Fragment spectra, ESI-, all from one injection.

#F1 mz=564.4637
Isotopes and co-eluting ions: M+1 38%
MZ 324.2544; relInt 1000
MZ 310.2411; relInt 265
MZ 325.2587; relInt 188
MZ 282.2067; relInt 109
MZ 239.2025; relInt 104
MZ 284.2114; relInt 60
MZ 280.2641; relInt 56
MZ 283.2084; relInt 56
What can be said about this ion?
Peaks explained: 324.2544 C19H34NO3-, 282.2067 C16H28NO3-. Likely formula C34H63NO5 ([M-H]-, ion C34H62NO5-). Likely class: Carboxylic acids and derivatives. Elutes at 10.5 min.
Structure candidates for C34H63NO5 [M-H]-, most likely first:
  CC(C)CCCCCCCC=CCCC(=O)OC(CCCCCCCCCCCC(C)C)CC(=O)NCC(=O)O, p=30%
  CCCCCC=CCCCCCCCC(=O)OC(CCCCCCCC)CCCCCCCC(=O)NCC(=O)O, p=27%
  other, p=43%

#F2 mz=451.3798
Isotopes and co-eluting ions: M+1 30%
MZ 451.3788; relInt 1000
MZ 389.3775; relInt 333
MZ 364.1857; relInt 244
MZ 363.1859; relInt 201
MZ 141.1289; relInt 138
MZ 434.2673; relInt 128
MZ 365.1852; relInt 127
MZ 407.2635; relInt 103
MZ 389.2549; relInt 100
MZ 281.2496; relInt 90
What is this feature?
Tentative composition C28H51O4-. Elutes at 10.7 min.

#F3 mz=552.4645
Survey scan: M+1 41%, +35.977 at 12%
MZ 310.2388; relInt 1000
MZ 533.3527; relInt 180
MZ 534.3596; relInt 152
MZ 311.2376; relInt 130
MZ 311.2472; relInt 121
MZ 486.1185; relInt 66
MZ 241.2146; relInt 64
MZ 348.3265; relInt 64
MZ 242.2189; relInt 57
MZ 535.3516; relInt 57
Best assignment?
Assigned ions: 348.3265 C23H42NO-, 310.2388 C18H32NO3-. Tentatively CC(C)CCCCCCCCCCCC(=O)OC(CCCCCCCCCCC(C)C)CC(=O)NCC(=O)O or a related isomer (C33H63NO5, [M-H]-). Likely class: Carboxylic acids and derivatives. Elutes at 10.9 min.
Structure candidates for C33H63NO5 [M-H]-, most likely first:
  Topostin B-553, CCCCCCCCCCCCCC(CC(=O)NCC(=O)O)OC(=O)CCCCCCCCCCCC(C)C, p=8%
  NAGly 15:0/16:0, CCCCCCCCCCCCCCC(=O)OC(CCCCCCCC)CCCCCCC(=O)NCC(=O)O, p=7%
  CC(C)CCCCCCCCCCCC(=O)OC(CCCCCCCCCCC(C)C)CC(=O)NCC(=O)O, p=5%
  other, p=80%

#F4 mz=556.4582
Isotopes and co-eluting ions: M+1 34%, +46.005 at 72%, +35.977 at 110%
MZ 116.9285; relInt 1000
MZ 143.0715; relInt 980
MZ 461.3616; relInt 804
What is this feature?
Tentative composition C32H62NO6-. Elutes at 11.2 min.

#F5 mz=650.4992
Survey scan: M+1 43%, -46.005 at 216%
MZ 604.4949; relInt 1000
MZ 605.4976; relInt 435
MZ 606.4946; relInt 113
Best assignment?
Tentative composition C38H68NO7-. Elutes at 11.4 min.

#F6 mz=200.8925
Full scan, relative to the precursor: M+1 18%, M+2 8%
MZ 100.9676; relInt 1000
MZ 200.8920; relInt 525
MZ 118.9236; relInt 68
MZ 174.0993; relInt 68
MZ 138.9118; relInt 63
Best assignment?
Reads as inorganic or metal-containing ion. Elutes at 11.7 min.

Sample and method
Organism or sample type: Asparagopsis taxiformis
MS platform: Bruker timsTOF
Preparation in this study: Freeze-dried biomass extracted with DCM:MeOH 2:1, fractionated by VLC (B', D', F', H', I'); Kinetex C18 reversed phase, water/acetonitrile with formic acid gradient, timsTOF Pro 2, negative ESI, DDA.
Time: Spring
Sampling year: 2022
Material: gametophyte thalli
Sample metadata: sample source: sample; month: 4
Data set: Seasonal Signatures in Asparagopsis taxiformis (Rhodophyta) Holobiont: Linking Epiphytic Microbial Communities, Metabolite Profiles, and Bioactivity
